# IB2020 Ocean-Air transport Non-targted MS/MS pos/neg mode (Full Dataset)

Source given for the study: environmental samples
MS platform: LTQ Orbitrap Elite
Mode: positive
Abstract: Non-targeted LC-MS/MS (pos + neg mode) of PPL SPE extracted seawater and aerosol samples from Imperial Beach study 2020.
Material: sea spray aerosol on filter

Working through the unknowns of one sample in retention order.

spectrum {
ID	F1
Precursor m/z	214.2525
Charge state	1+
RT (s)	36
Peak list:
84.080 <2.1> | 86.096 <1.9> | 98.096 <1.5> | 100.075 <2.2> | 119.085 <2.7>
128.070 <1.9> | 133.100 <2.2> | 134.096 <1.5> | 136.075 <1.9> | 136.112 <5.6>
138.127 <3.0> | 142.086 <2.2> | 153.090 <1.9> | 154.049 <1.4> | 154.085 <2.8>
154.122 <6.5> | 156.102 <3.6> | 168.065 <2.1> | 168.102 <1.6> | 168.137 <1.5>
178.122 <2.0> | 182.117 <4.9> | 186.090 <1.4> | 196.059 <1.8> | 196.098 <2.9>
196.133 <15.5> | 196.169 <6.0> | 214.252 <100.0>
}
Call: Ion formula probably C14H32N+.

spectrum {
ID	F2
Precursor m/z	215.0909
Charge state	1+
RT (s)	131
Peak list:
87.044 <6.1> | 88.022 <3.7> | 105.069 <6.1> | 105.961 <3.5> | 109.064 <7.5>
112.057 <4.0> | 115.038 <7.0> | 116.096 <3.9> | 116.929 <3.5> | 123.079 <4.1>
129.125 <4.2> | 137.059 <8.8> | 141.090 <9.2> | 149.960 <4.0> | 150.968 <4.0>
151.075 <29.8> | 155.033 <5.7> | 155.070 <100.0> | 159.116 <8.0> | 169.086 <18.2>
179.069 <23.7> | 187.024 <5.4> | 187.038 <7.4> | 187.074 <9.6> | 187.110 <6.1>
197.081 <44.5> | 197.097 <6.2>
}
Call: Losses from the precursor: H2O to 197.081, 2 H2O to 179.069, C2H4O2 to 155.070, CH2O2 + H2O to 151.075. Fragments with one fitting formula: 169.086 C9H13O3+, 155.070 C8H11O3+, 151.075 C9H11O2+, 141.090 C8H13O2+, 105.069 C8H9+. Ranked ion formulas (unconfirmed): C10H15O5+ (score 0.95, explains 54%). If right, neutral C10H14O5, [M+H]+. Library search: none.

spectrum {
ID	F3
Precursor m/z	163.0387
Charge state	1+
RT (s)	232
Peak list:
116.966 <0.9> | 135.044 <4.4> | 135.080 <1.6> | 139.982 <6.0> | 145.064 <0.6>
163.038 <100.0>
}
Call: Losses from the precursor: CO to 135.044. C9H7O3+; most likely C9H6O3 as [M+H]+. No structure assigned.

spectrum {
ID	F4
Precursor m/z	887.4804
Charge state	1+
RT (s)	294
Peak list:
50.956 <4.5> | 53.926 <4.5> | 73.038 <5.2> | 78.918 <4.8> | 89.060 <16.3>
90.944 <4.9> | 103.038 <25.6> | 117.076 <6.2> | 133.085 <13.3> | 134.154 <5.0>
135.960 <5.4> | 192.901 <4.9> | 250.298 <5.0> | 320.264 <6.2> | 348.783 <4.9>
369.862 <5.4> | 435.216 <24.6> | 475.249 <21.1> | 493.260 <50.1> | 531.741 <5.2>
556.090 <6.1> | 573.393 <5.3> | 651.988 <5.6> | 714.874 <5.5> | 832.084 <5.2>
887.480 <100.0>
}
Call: Fragments with one fitting formula: 133.085 C6H13O3+, 103.038 C4H7O3+, 89.060 C4H9O2+. Commonly read as 133.085 (polyethylene glycol unit), 89.060 (polyethylene glycol unit), though other structures fit. No formula scored well. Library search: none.

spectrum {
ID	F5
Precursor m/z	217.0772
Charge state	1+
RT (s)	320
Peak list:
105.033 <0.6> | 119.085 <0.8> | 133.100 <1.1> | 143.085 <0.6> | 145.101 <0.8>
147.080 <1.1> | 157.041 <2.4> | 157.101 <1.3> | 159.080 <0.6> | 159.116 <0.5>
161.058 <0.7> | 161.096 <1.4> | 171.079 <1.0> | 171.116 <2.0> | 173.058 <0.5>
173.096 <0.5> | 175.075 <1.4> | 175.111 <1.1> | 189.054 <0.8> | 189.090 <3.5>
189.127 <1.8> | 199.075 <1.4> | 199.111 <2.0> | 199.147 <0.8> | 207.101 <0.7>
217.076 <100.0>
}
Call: Ion formula probably C13H14OP+. The call may need more than this one scan.

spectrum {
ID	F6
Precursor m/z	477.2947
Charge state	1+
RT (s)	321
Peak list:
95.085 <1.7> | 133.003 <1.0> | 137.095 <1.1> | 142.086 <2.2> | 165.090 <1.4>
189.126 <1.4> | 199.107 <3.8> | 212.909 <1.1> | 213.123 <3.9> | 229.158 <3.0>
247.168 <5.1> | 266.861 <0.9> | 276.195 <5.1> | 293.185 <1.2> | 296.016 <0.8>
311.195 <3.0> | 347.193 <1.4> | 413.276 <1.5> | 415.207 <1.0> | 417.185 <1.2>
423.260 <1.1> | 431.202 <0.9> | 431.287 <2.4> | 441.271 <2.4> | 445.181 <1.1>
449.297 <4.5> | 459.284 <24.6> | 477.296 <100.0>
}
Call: Losses from the precursor: H2O to 459.284. Fragments: 459.284 C26H39N2O5+, 276.195 C17H26NO2+. Likely OCc1cc(CCN(O)CCCCCCCCN(O)CCc2ccc(O)c(CO)c2)ccc1O (C26H40N2O6, [M+H]+).
Ranked candidates for C26H40N2O6 [M+H]+: OCc1cc(CCN(O)CCCCCCCCN(O)CCc2ccc(O)c(CO)c2)ccc1O, p=71%; none of these, p=29%

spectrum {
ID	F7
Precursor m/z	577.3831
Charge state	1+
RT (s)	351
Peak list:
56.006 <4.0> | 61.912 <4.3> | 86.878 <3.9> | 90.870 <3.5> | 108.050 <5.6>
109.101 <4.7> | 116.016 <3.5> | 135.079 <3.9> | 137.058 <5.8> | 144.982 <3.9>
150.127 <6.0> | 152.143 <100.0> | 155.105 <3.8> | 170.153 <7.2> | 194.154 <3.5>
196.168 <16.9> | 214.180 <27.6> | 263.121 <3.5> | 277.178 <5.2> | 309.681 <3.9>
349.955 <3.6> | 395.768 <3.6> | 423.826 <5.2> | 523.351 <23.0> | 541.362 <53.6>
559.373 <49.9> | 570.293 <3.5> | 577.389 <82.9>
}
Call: Losses from the precursor: H2O to 559.373, 2 H2O to 541.362, 3 H2O to 523.351. Fragments with one fitting formula: 152.143 C10H18N+, 150.127 C10H16N+. No formula scored well. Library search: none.

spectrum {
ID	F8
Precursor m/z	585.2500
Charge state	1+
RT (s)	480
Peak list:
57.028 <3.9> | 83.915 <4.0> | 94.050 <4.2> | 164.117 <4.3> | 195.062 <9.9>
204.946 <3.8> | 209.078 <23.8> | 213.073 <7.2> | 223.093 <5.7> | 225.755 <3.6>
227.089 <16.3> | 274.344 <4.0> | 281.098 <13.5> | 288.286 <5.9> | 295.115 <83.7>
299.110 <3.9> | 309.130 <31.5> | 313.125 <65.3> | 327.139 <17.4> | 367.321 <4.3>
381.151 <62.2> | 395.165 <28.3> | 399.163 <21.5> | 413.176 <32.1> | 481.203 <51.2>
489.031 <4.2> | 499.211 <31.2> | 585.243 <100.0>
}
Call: Fragments with one fitting formula: 164.117 C9H14N3+. Ranked ion formulas (unconfirmed): C24H37N6O11+ (score 0.19, explains 87%). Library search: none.

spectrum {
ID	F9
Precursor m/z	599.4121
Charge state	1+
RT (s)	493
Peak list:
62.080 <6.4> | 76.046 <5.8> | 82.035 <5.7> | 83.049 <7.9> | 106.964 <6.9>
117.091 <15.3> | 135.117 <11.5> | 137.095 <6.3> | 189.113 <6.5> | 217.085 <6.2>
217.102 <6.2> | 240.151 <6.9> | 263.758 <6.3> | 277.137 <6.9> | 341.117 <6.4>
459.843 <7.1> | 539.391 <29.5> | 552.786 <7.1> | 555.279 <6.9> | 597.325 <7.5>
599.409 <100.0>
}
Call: Losses from the precursor: C2H4O2 to 539.391. Fragments with one fitting formula: 137.095 C9H13O+, 117.091 C6H13O2+. No formula scored well. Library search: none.

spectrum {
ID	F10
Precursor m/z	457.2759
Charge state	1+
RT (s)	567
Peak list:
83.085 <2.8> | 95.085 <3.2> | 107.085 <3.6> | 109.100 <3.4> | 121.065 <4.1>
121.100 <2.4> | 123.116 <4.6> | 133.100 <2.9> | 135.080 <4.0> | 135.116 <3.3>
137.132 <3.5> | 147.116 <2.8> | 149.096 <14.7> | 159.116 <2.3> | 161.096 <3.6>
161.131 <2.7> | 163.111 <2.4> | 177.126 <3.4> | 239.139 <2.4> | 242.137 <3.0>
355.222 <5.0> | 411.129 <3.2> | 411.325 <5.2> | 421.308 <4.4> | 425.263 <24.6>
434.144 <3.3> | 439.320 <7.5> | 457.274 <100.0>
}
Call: Fragments with one fitting formula: 149.096 C10H13O+, 135.080 C9H11O+, 123.116 C9H15+, 121.065 C8H9O+, 107.085 C8H11+. No formula scored well. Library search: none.

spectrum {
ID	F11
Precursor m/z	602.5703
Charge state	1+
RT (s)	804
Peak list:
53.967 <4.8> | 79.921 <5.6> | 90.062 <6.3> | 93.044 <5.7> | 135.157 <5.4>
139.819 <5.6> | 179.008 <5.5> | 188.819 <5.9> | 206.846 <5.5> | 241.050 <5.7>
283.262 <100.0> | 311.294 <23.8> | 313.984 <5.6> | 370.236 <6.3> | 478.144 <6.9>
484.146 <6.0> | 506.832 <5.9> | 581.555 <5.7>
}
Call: Main product ions: 311.294 C20H39O2+, 283.262 C18H35O2+. C36H76NO5+; most likely C36H72O5 as [M+NH4]+. No structure assigned.
Ranked candidates for C36H72O5 [M+NH4]+: 2-[2-(2-tetradecoxyethoxy)ethoxy]ethyl hexadecanoate, CCCCCCCCCCCCCCCC(=O)OCCOCCOCCOCCCCCCCCCCCCCC, p=44%; 9,10-dihydroxyoctadecyl 12-hydroxyoctadecanoate, CCCCCCCCC(O)C(O)CCCCCCCCOC(=O)CCCCCCCCCCC(O)CCCCCC, p=15%; none of these, p=41%
